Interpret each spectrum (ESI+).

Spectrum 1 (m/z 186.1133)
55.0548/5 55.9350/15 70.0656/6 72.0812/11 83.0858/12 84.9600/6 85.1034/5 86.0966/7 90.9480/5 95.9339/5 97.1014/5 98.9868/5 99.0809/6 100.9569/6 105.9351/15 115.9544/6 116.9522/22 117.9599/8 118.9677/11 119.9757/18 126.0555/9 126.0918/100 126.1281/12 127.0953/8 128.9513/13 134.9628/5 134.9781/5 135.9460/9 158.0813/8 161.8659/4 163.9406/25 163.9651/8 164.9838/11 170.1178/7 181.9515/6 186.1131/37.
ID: Neutral losses: C2H4O2 to 126.0918. Ion formula probably C9H16NO3+. tR 2.6 min.

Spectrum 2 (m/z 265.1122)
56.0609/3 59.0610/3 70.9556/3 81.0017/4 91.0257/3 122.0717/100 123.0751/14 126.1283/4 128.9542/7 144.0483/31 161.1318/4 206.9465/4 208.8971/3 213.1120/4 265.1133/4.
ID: Ion formula C12H17N4OS+; adduct and structure open. A better scan would help confirm this. tR 2.6 min.

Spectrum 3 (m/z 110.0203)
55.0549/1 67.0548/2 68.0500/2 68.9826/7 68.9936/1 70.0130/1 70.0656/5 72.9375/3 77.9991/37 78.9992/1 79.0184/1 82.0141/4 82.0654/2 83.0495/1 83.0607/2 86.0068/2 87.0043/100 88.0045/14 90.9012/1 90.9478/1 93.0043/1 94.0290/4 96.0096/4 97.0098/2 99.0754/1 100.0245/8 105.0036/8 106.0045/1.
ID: Probably not a sample metabolite as such: magnesium adduct ion, MgC2H4N3O+. tR 2.7 min.

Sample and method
Acquired on: Q Exactive
Run type: blank
Method: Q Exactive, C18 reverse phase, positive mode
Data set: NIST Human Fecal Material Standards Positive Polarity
